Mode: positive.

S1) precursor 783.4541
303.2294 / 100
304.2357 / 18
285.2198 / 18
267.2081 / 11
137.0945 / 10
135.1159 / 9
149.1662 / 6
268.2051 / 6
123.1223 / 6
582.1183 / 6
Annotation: Ion formula probably C41H67O14+. Confidence 0.79. Eluted at 18.0 min.
Fragment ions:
m/z 135.1159 C10H15+
m/z 137.0945 C9H13O+
m/z 267.2081 C20H27+
m/z 285.2198 C20H29O+
m/z 303.2294 C20H31O2+

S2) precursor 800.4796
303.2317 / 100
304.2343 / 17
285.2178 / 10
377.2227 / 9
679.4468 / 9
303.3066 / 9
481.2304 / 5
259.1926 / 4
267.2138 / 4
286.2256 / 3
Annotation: Ion formula probably C41H70NO14+. Confidence 0.55. Eluted at 18.0 min.
Fragment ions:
m/z 285.2178 C20H29O+
m/z 303.2317 C20H31O2+
m/z 303.3066 C22H39+
m/z 377.2227 C29H29+
m/z 481.2304 C21H37O12+
m/z 679.4468 C38H63O10+ (C3H7NO4 lost)

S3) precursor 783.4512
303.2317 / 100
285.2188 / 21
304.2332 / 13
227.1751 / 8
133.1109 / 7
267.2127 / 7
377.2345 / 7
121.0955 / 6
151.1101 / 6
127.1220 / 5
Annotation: Ion formula probably C41H67O14+. Confidence 0.53. Eluted at 18.0 min.
Fragment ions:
m/z 151.1101 C10H15O+
m/z 267.2127 C20H27+
m/z 285.2188 C20H29O+
m/z 303.2317 C20H31O2+
m/z 377.2345 C22H33O5+

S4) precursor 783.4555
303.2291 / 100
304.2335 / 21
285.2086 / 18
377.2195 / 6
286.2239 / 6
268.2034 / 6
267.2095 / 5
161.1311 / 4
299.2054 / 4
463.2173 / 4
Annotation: Ion formula probably C41H67O14+. This scan alone may not settle the call. Confidence 0.78. Eluted at 18.2 min.
Fragment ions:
m/z 161.1311 C12H17+
m/z 267.2095 C20H27+
m/z 285.2086 C16H29O4+
m/z 303.2291 C20H31O2+
m/z 377.2195 C18H33O8+
m/z 463.2173 C21H35O11+

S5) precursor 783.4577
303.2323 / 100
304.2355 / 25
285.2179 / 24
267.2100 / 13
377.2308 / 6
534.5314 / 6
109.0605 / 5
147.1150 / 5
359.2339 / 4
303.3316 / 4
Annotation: Ion formula probably C41H67O14+. This scan alone may not settle the call. Confidence 0.78. Eluted at 18.2 min.
Fragment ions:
m/z 147.1150 C11H15+
m/z 267.2100 C20H27+
m/z 285.2179 C20H29O+
m/z 303.2323 C20H31O2+
m/z 359.2339 C26H31O+
m/z 377.2308 C22H33O5+

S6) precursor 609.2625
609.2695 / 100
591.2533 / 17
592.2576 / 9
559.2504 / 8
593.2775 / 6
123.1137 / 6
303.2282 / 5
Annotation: Ion formula probably C32H42NaO10+. This scan alone may not settle the call. Confidence 0.74. Eluted at 20.6 min.
Fragment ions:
m/z 591.2533 C32H40NaO9+ (H2O lost)
m/z 609.2695 precursor

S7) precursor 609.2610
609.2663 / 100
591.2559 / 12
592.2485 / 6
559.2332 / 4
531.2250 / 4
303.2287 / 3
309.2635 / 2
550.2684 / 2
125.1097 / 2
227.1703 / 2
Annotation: Ion formula probably C32H42NaO10+. This scan alone may not settle the call. Eluted at 20.6 min.

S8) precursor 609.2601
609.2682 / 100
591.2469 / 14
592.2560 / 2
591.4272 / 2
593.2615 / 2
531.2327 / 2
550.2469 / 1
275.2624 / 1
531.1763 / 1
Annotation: Ion formula probably C32H42NaO10+. This scan alone may not settle the call. Eluted at 20.7 min.

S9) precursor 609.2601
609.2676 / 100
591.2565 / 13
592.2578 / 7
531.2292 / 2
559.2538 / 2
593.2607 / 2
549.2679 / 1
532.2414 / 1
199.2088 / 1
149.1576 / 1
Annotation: Ion formula probably C32H42NaO10+. This scan alone may not settle the call. Confidence 0.66. Eluted at 20.7 min.
Fragment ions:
m/z 531.2292 C30H36NaO7+ (C2H6O3 lost)
m/z 591.2565 C32H40NaO9+ (H2O lost)
m/z 609.2676 precursor

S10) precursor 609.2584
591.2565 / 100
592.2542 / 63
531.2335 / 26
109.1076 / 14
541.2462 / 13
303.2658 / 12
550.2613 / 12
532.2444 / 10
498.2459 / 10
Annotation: Ion formula probably C32H42NaO10+. This scan alone may not settle the call. Confidence 0.55. Eluted at 20.7 min.
Fragment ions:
m/z 591.2565 C32H40NaO9+ (H2O lost)

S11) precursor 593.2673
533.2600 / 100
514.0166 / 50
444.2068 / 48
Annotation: Ion formula probably C32H42NaO9+. This scan alone may not settle the call. Eluted at 21.6 min.

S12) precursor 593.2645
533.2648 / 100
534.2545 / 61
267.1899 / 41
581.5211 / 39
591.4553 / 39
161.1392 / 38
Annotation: Ion formula probably C32H42NaO9+. This scan alone may not settle the call. Eluted at 21.6 min.

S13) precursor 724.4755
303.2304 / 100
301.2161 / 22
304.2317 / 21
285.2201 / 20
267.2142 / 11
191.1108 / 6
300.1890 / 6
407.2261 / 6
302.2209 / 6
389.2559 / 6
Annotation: Ion formula probably C36H71NO11P+. Confidence 0.56. Eluted at 21.9 min.
Ranked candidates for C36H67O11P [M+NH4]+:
PA(13:0/PGF1alpha), CCCCCCCCCCCCC(=O)OCC(COP(=O)(O)O)OC(=O)CCCCCCC1C(O)CC(O)C1C=CC(O)CCCCC: 0.16
CCCCCCCCCCCCC(=O)OC(COC(=O)CCCCCCC1C(O)CC(O)C1C=CC(O)CCCCC)COP(=O)(O)O: 0.07
CCCCCC(O)C=CC1C(O)CC(O)C1CCCCCCC(=O)OCC(COP(=O)(O)O)OC(=O)CCCCCCCCC(C)CC: 0.04
CCCCCC(O)C=CC1C(O)CC(O)C1CCCCCCC(=O)OCC(COP(=O)(O)O)OC(=O)CCCCCCCCCC(C)C: 0.03
other: 0.70
Fragment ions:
m/z 285.2201 C20H29O+
m/z 301.2161 C20H29O2+
m/z 303.2304 C20H31O2+

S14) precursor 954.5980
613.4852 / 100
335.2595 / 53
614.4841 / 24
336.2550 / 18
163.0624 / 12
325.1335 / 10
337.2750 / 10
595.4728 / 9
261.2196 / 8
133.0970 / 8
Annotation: Ion formula probably C51H89NO13P+. This scan alone may not settle the call. Confidence 0.67. Eluted at 23.5 min.
Fragment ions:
m/z 261.2196 C18H29O+
m/z 335.2595 C21H35O3+
m/z 336.2550 C20H34NO3+
m/z 337.2750 C21H37O3+

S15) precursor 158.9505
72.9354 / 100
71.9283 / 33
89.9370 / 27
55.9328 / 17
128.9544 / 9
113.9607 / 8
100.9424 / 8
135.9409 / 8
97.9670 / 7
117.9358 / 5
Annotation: Reads as inorganic or metal-containing ion. Confidence 0.80. Eluted at 27.7 min.

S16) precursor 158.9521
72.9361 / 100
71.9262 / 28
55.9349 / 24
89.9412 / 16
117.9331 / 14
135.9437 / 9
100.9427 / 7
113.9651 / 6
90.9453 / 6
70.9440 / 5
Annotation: Reads as inorganic or metal-containing ion. Confidence 0.80. Eluted at 27.7 min.

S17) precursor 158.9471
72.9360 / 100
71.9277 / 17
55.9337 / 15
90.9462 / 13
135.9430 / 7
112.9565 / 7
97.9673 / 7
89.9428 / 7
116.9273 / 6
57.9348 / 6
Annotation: Reads as inorganic or metal-containing ion. Confidence 0.80. Eluted at 27.7 min.

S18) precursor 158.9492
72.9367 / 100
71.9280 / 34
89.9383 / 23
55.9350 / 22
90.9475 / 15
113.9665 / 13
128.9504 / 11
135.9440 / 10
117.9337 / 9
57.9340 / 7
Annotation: Reads as inorganic or metal-containing ion. Confidence 0.80. Eluted at 27.8 min.

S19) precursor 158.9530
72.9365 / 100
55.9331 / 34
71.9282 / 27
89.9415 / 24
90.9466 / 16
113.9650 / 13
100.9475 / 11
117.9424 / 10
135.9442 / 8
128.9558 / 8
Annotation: Reads as inorganic or metal-containing ion. Confidence 0.80. Eluted at 27.8 min.

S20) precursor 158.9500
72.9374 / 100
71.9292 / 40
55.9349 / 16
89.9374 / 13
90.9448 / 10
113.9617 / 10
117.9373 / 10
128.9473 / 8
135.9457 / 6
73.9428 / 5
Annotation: Reads as inorganic or metal-containing ion. Confidence 0.80. Eluted at 27.8 min.

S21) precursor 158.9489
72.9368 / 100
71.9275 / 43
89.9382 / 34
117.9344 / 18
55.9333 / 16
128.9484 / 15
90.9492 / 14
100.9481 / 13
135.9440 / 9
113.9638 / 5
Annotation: Reads as inorganic or metal-containing ion. Confidence 0.80. Eluted at 27.8 min.

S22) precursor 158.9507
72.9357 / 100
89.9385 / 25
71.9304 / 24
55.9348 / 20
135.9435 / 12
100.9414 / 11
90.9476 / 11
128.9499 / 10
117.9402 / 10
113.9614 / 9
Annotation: Reads as inorganic or metal-containing ion. Confidence 0.80. Eluted at 27.8 min.

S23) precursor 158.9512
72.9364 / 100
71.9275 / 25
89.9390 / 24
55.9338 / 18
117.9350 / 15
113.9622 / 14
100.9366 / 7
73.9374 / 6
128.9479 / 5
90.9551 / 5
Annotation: Reads as inorganic or metal-containing ion. Confidence 0.80. Eluted at 27.8 min.

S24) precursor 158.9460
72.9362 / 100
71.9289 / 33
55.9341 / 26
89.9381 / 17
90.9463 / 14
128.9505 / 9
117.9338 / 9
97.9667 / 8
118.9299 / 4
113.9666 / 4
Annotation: Reads as inorganic or metal-containing ion. Confidence 0.80. Eluted at 27.9 min.

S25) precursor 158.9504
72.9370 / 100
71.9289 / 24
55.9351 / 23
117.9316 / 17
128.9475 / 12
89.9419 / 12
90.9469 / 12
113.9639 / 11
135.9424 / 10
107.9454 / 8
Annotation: Reads as inorganic or metal-containing ion. Confidence 0.80. Eluted at 27.9 min.

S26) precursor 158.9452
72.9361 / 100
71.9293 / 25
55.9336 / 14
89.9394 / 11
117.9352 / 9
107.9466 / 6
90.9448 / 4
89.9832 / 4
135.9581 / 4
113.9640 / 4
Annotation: Reads as inorganic or metal-containing ion. Confidence 0.80. Eluted at 27.9 min.

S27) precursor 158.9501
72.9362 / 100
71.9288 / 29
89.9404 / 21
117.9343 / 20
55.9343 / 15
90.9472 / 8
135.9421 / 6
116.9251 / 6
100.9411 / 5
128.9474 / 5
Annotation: Reads as inorganic or metal-containing ion. Confidence 0.80. Eluted at 27.9 min.

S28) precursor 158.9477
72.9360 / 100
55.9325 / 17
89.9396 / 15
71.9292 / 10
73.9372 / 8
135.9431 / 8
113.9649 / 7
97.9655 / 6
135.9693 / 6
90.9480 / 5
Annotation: Reads as inorganic or metal-containing ion. Confidence 0.80. Eluted at 28.1 min.

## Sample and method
Sample origin: Eremophila platycalyx
Acquired on: micrOTOF-Q II
Sample metadata: material: leaf extract; setting: eremean; phylogenetic clade: h11
Dataset: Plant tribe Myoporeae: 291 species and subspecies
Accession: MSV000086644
